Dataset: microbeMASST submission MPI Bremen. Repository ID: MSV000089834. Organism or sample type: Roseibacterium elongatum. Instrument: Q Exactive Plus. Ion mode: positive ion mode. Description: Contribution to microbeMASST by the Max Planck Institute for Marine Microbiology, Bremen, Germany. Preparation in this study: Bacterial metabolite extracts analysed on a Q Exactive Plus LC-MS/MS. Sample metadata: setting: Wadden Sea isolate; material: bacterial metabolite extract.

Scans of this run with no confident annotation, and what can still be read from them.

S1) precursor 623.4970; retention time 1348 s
57.0704 <0.03> 67.0544 <0.04> 69.0702 <0.04>[C5H9+] 70.0656 <0.17>[C4H8N+] 71.0857 <0.06>[C5H11+] 81.0699 <0.05>[C6H9+] 83.0856 <0.13>[C6H11+] 85.1012 <0.04> 90.0551 <0.04> 95.0859 <0.11>[C7H11+] 97.1013 <0.03> 100.1119 <0.05>[C6H14N+] 109.1010 <0.13>[C8H13+] 115.0864 <0.15>[C5H11N2O+] 115.1228 <0.12>[C6H15N2+] 116.0703 <0.12>[C5H10NO2+] 123.1168 <0.05> 129.1020 <0.05>[C6H13N2O+] 144.1012 <0.05>[C7H14NO2+] 145.0598 <0.05>[C5H9N2O3+] 161.1275 <0.24>[C7H17N2O2+] 184.0727 <0.15>[C9H12O4+•] 185.0751 <0.03> 187.1078 <0.03> 291.2677 <0.03> 337.2379 <0.05>[C20H33O4+] 405.3802 <0.03> 406.3311 <0.21>[C25H44NO3+] 433.3752 <0.09> 451.3877 <0.97>[C27H51N2O3+ (C9H16O3 lost)] 455.1960 <0.03> 469.3984 <0.14>[C27H53N2O4+ (C9H14O2 lost)] 482.4276 <0.33> 577.4946 <0.05>[C35H65N2O4+ (CH2O2 lost)] 605.4843 <0.04> 623.4962 <1.00>[C36H67N2O6+ precursor]
Annotation: Best ion formula, uncertain: C36H67N2O6+.

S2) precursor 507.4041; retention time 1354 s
55.0548 <0.20>[C4H7+] 57.0704 <0.79>[C4H9+] 67.0547 <0.55>[C5H7+] 69.0703 <0.76>[C5H9+] 71.0494 <0.05>[C4H7O+] 71.0859 <0.73>[C5H11+] 79.0546 <0.12>[C6H7+] 81.0701 <0.80>[C6H9+] 83.0857 <0.66>[C6H11+] 85.0650 <0.03> 85.1014 <0.47>[C6H13+] 93.0700 <0.21>[C7H9+] 95.0856 <1.00>[C7H11+] 97.0647 <0.05>[C6H9O+] 97.1011 <0.43>[C7H13+] 107.0855 <0.16>[C8H11+] 109.1010 <0.70>[C8H13+] 111.0801 <0.05>[C7H11O+] 111.1166 <0.27>[C8H15+] 121.1008 <0.50>[C9H13+] 123.1165 <0.40> 125.1323 <0.03> 133.1004 <0.02> 135.1163 <0.36>[C10H15+] 137.1318 <0.17>[C10H17+] 149.1316 <0.16>[C11H17+] 151.1475 <0.03> 205.1946 <0.07>[C15H25+] 209.1893 <0.06>[C14H25O+] 211.2046 <0.11>[C14H27O+] 223.2046 <0.12>[C15H27O+]
Annotation: Best ion formula, uncertain: C31H55O5+.

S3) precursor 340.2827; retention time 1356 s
55.0547 <0.03>[C4H7+] 57.0704 <0.03>[C4H9+] 60.0449 <0.33>[C2H6NO+] 67.0547 <0.02>[C5H7+] 69.0702 <0.11>[C5H9+] 71.0858 <0.02>[C5H11+] 81.0702 <0.05>[C6H9+] 83.0857 <0.11>[C6H11+] 95.0856 <0.06>[C7H11+] 97.1012 <0.11>[C7H13+] 109.1011 <0.04>[C8H13+] 111.1166 <0.07>[C8H15+] 114.1276 <0.05>[C7H16N+] 121.1008 <0.03>[C9H13+] 123.1164 <0.03> 125.1326 <0.02>[C9H17+] 133.1009 <0.02>[C10H13+] 137.1318 <0.02>[C10H17+] 147.1159 <0.03>[C11H15+ (C9H23NO3 lost)] 149.1320 <0.02>[C11H17+ (C9H21NO3 lost)] 151.1114 <0.02>[C10H15O+ (C10H23NO2 lost)] 156.1377 <0.02>[C9H18NO+ (C11H20O2 lost)] 161.1318 <0.03>[C12H17+ (C8H21NO3 lost)] 163.1480 <0.03>[C12H19+ (C8H19NO3 lost)] 165.1271 <0.02>[C11H17O+ (C9H21NO2 lost)] 175.1478 <0.03>[C13H19+ (C7H19NO3 lost)] 179.1426 <0.02>[C12H19O+ (C8H19NO2 lost)] 182.1537 <0.02>[C11H20NO+ (C9H18O2 lost)] 189.1632 <0.02> 200.1640 <0.05>[C11H22NO2+ (C9H16O lost)] 245.2260 <0.04>[C18H29+ (C2H9NO3 lost)] 263.2354 <0.13> 280.2621 <0.08>[C18H34NO+ (C2H4O2 lost)] 298.2726 <0.25>[C18H36NO2+ (C2H2O lost)] 322.2726 <0.08>[C20H36NO2+ (H2O lost)] 340.2831 <1.00>[C20H38NO3+ precursor]
Annotation: C20H38NO3+; most likely C20H37NO3 as [M+H]+. No structure assigned. Class: Fatty Acyls.

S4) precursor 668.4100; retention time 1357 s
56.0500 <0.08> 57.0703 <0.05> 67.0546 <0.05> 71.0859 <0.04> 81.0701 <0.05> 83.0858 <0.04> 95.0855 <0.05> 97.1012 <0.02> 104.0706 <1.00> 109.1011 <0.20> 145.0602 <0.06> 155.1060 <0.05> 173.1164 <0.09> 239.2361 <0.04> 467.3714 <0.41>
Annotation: Ranked ion formulas (unconfirmed): C32H63NO11P+ (score 0.71, explains 91%). Under C32H63NO11P+: assigned ions: 467.3714 C28H51O5+, 173.1164 C9H17O3+, 155.1060 C9H15O2+, 109.1011 C8H13+, 104.0706 C4H10NO2+, 95.0855 C7H11+, 83.0858 C6H11+, 81.0701 C6H9+, 71.0859 C5H11+, 67.0546 C5H7+, 57.0703 C4H9+, 56.0500 C3H6N+. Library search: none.

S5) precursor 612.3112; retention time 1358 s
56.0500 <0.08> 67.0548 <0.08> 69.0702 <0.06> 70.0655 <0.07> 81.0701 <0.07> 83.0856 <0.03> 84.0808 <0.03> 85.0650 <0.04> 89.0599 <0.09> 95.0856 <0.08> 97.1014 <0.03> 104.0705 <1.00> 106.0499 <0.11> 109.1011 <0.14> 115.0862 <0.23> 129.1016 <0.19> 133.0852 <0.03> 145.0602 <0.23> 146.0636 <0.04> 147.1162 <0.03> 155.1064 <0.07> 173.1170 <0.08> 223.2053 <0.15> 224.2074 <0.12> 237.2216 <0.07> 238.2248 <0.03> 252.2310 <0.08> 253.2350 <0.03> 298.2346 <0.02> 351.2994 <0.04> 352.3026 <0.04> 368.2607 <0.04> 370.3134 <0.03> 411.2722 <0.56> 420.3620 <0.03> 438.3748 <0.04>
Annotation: Low-mass fragments fit 173.1170 C9H17O3+, 155.1064 C9H15O2+, 145.0602 C5H9N2O3+, 115.0862 C5H11N2O+, 109.1011 C8H13+, 106.0499 C3H8NO3+, 104.0705 C4H10NO2+, 95.0856 C7H11+, 89.0599 C4H9O2+, 81.0701 C6H9+, 70.0655 C4H8N+, 69.0702 C5H9+, 67.0548 C5H7+, 56.0500 C3H6N+. No formula scored well. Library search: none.

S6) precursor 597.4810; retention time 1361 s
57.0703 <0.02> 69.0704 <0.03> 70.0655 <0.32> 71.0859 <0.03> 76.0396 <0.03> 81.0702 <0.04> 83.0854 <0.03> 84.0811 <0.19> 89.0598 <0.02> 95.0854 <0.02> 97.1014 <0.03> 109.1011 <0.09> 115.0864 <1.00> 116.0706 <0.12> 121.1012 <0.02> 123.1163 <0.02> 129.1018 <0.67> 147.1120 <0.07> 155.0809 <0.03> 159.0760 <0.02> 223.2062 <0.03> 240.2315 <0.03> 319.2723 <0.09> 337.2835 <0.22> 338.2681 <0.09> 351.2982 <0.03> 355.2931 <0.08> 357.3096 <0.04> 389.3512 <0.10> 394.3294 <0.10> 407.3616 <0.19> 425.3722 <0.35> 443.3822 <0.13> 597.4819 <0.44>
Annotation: Low-mass fragments fit 129.1018 C6H13N2O+, 116.0706 C5H10NO2+, 115.0864 C5H11N2O+, 109.1011 C8H13+, 84.0811 C5H10N+, 70.0655 C4H8N+. Ranked ion formulas (unconfirmed): C34H65N2O6+ (score 0.44, explains 89%). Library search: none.

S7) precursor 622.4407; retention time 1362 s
55.0547 <0.04>[C4H7+] 57.0705 <0.18>[C4H9+] 67.0546 <0.15>[C5H7+] 69.0703 <0.13>[C5H9+] 71.0858 <0.19>[C5H11+] 74.0968 <0.14>[C4H12N+] 81.0700 <0.26>[C6H9+] 83.0857 <0.18>[C6H11+] 85.1014 <0.14>[C6H13+] 86.0965 <0.03> 95.0857 <0.28>[C7H11+] 97.1012 <0.27>[C7H13+] 101.0239 <0.03> 109.1012 <0.39>[C8H13+] 111.1169 <0.06>[C8H15+] 121.1015 <0.04>[C9H13+] 123.1165 <0.20> 126.0022 <0.03> 136.0592 <0.03> 137.1321 <0.05>[C10H17+] 184.0727 <0.72>[C5H15NO4P+] 197.1880 <0.03> 207.0871 <0.02> 211.2052 <0.13>[C14H27O+] 214.0366 <0.03> 334.2404 <0.05> 335.2438 <0.12> 336.2378 <0.23> 341.2426 <0.03> 352.2487 <0.04> 353.2542 <0.04> 354.2521 <0.04> 368.4022 <0.03> 392.3134 <0.03> 427.6714 <0.03> 481.4282 <1.00>
Annotation: The ion is C32H65NO8P+. Class: Glycerophospholipids.

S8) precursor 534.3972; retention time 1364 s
55.0548 <0.26>[C4H7+] 57.0340 <0.21>[C3H5O+] 57.0704 <0.23>[C4H9+] 67.0547 <0.71>[C5H7+] 69.0703 <0.78>[C5H9+] 70.0735 <0.08> 79.0545 <0.11>[C6H7+] 81.0701 <1.00>[C6H9+] 82.0734 <0.14> 83.0858 <0.64>[C6H11+] 84.0892 <0.14> 93.0699 <0.19>[C7H9+] 95.0856 <0.79>[C7H11+] 96.0887 <0.14> 97.1013 <0.44>[C7H13+] 103.0388 <0.64>[C4H7O3+] 107.0855 <0.21>[C8H11+] 109.1010 <0.84>[C8H13+] 111.0802 <0.08>[C7H11O+] 111.1166 <0.19>[C8H15+] 121.1008 <0.66>[C9H13+] 122.1041 <0.13> 123.1163 <0.35> 124.1200 <0.14> 135.1164 <0.48>[C10H15+] 136.1198 <0.12> 137.1319 <0.13>[C10H17+] 149.1316 <0.27>[C11H17+] 155.1058 <0.14>[C9H15O2+] 157.0493 <0.15>[C7H9O4+] 173.1165 <0.20>[C9H17O3+] 229.1422 <0.36> 237.2199 <0.25> 311.2568 <0.44>[C19H35O3+] 393.2966 <0.18> 465.3554 <0.86>
Annotation: Best ion formula, uncertain: C28H56NO8+.

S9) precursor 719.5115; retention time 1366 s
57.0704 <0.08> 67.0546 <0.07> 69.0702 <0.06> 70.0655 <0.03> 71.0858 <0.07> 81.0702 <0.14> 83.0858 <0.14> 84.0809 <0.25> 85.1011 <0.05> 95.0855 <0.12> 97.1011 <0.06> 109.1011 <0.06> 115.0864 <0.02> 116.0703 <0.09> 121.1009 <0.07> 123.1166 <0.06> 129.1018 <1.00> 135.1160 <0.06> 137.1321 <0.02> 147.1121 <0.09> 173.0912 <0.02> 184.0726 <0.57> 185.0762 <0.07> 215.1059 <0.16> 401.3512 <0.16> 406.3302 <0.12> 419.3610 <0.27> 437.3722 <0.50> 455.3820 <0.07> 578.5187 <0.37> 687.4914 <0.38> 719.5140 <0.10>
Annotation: Low-mass fragments fit 147.1121 C6H15N2O2+, 135.1160 C10H15+, 129.1018 C6H13N2O+, 121.1009 C9H13+, 116.0703 C5H10NO2+, 109.1011 C8H13+, 97.1011 C7H13+, 95.0855 C7H11+, 84.0809 C5H10N+, 83.0858 C6H11+, 81.0702 C6H9+, 71.0858 C5H11+, 69.0702 C5H9+, 67.0546 C5H7+, 57.0704 C4H9+. No formula scored well. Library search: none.

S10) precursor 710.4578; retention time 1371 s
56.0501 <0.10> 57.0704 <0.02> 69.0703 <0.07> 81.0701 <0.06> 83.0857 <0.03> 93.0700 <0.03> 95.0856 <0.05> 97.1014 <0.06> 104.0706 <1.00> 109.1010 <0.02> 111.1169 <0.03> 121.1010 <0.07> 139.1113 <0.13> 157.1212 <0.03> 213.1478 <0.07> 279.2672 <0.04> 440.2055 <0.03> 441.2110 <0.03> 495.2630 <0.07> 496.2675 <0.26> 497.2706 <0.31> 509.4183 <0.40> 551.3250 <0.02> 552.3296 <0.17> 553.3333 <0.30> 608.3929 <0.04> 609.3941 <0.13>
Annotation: Low-mass fragments fit 139.1113 C9H15O+, 121.1010 C9H13+, 104.0706 C4H10NO2+, 97.1014 C7H13+, 95.0856 C7H11+, 81.0701 C6H9+, 69.0703 C5H9+, 56.0501 C3H6N+. No formula scored well. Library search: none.

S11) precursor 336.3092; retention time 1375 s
55.0549 <0.10>[C4H7+] 57.0705 <0.38>[C4H9+] 67.0547 <0.16>[C5H7+] 69.0704 <0.26>[C5H9+] 71.0860 <0.29>[C5H11+] 81.0702 <0.38>[C6H9+] 83.0858 <0.31>[C6H11+] 85.1015 <0.25>[C6H13+] 89.0600 <1.00> 93.0697 <0.07>[C7H9+] 95.0858 <0.41>[C7H11+] 97.0651 <0.06>[C6H9O+] 97.1013 <0.28>[C7H13+] 100.0757 <0.10> 107.0855 <0.06>[C8H11+] 109.1011 <0.32>[C8H13+] 111.0805 <0.03> 111.1168 <0.12>[C8H15+] 114.0912 <0.07> 119.0854 <0.08>[C9H11+] 121.1013 <0.14>[C9H13+] 123.1167 <0.20> 128.1069 <0.08> 133.0857 <0.24> 133.1008 <0.10>[C10H13+] 135.1166 <0.14>[C10H15+] 137.1321 <0.07>[C10H17+ (C8H25NO4 lost)] 147.1163 <0.08>[C11H15+ (C7H27NO4 lost)] 149.1319 <0.06>[C11H17+ (C7H25NO4 lost)] 151.0961 <0.44>[C6H15O4+ (C12H27N lost)] 161.1320 <0.07>[C12H17+ (C6H25NO4 lost)] 163.1474 <0.03> 165.1632 <0.03> 175.1473 <0.08>[C13H19+ (C5H23NO4 lost)] 301.2881 <0.21> 319.2992 <0.30>
Annotation: [M+NH4]+ of C18H38O4; probably Triethylene Glycol Monododecyl Ether, CCCCCCCCCCCCOCCOCCOCCO or a near isomer.
Structure candidates for C18H38O4 [M+NH4]+, most likely first: Triethylene Glycol Monododecyl Ether, CCCCCCCCCCCCOCCOCCOCCO, p=0.76 | 2-[2-[2-(3-methylundecoxy)ethoxy]ethoxy]ethanol, CCCCCCCCC(C)CCOCCOCCOCCO, p=0.03 | something else, p=0.21

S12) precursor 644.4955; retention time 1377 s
89.0599 <0.02> 104.0707 <0.01>[C4H10NO2+] 112.8700 <0.01> 133.0857 <0.01> 184.0735 <0.01>[C10H11NNaO+] 186.8097 <0.01> 266.7158 <0.01> 363.2241 <0.17>[C18H32N2NaO4+] 363.2662 <0.01> 411.7581 <0.01> 457.3752 <0.17>[C27H50N2NaO2+ (C9H17NO3 lost)] 644.4948 <1.00>[C36H67N3NaO5+ precursor]
Annotation: C36H67N3NaO5+; most likely C36H67N3O5 as [M+Na]+. No structure assigned.

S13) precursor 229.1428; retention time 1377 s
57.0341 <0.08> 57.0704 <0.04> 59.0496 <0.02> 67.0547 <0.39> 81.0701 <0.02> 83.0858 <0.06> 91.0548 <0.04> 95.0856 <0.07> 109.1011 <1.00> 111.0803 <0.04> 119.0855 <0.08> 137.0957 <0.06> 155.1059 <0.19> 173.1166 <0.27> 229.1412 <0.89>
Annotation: Ranked ion formulas (unconfirmed): C12H21O4+ (score 0.66, explains 89%). The first would be C12H20O4 as [M+H]+. Under C12H21O4+: fragments: 173.1166 C9H17O3+, 155.1059 C9H15O2+, 137.0957 C9H13O+, 119.0855 C9H11+, 109.1011 C8H13+, 95.0856 C7H11+, 83.0858 C6H11+, 67.0547 C5H7+, 57.0704 C4H9+, 57.0341 C3H5O+. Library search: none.

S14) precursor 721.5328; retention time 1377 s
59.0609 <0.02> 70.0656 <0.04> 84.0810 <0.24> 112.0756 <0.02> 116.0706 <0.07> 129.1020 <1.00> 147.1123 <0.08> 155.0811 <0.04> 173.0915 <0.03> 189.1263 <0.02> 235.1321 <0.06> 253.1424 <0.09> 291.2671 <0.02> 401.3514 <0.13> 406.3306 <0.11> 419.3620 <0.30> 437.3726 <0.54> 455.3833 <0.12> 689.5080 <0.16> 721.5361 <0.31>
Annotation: Mass differences fit CH4O to 689.5080. Ranked ion formulas (unconfirmed): C41H73N2O8+ (score 0.64, explains 98%). Under C41H73N2O8+: assigned ions: 689.5080 C40H69N2O7+, 455.3833 C26H51N2O4+, 437.3726 C26H49N2O3+, 419.3620 C26H47N2O2+, 406.3306 C25H44NO3+, 401.3514 C26H45N2O+, 253.1424 C14H21O4+, 235.1321 C14H19O3+, 147.1123 C6H15N2O2+, 129.1020 C6H13N2O+, 116.0706 C5H10NO2+, 84.0810 C5H10N+. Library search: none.

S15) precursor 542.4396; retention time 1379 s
57.0705 <0.04>[C4H9+] 67.0546 <0.05>[C5H7+] 69.0702 <0.06>[C5H9+] 76.0397 <1.00>[C2H6NO2+] 81.0700 <0.07>[C6H9+] 83.0858 <0.08>[C6H11+] 95.0857 <0.09>[C7H11+] 97.1013 <0.06>[C7H13+] 109.1013 <0.07>[C8H13+] 111.1167 <0.05>[C8H15+] 121.1010 <0.13>[C9H13+] 123.1165 <0.05> 135.1162 <0.13>[C10H15+] 149.1320 <0.06>[C11H17+] 191.1790 <0.05>[C14H23+] 205.1942 <0.07>[C15H25+] 209.1894 <0.05>[C14H25O+] 223.2050 <0.10>[C15H27O+] 269.1745 <0.03> 284.2213 <0.09>[C16H30NO3+] 298.2368 <0.16>[C17H32NO3+] 313.2710 <0.06> 507.4020 <0.04>[C31H55O5+ (H2O + NH3 lost)]
Annotation: C31H60NO6+; most likely C31H59NO6 as [M+H]+. No structure assigned. Class: Carboxylic acids and derivatives.

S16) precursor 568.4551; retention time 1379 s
57.0705 <0.06>[C4H9+] 67.0547 <0.06>[C5H7+] 69.0703 <0.07>[C5H9+] 71.0860 <0.04>[C5H11+] 76.0397 <1.00>[C2H6NO2+] 81.0702 <0.16>[C6H9+] 83.0858 <0.07>[C6H11+] 85.1015 <0.03> 89.0599 <0.03> 93.0700 <0.02> 95.0857 <0.22>[C7H11+] 97.0650 <0.03> 97.1013 <0.07>[C7H13+] 107.0857 <0.03> 109.1012 <0.13>[C8H13+] 111.1169 <0.04> 119.0854 <0.04> 121.1009 <0.09>[C9H13+] 123.1166 <0.09> 133.1007 <0.05>[C10H13+] 135.1165 <0.09>[C10H15+] 137.1321 <0.06>[C10H17+] 147.1163 <0.05>[C11H15+] 149.1321 <0.04>[C11H17+] 151.1474 <0.04>[C11H19+] 161.1317 <0.05>[C12H17+] 175.1481 <0.03> 217.1944 <0.19>[C16H25+] 219.2102 <0.02> 235.2046 <0.14>[C16H27O+] 237.2209 <0.03> 264.2311 <0.06>[C17H30NO+] 310.2366 <0.11>[C18H32NO3+] 312.2534 <0.04>[C18H34NO3+] 326.2675 <0.05>[C19H36NO3+]
Annotation: Best ion formula, uncertain: C33H62NO6+.
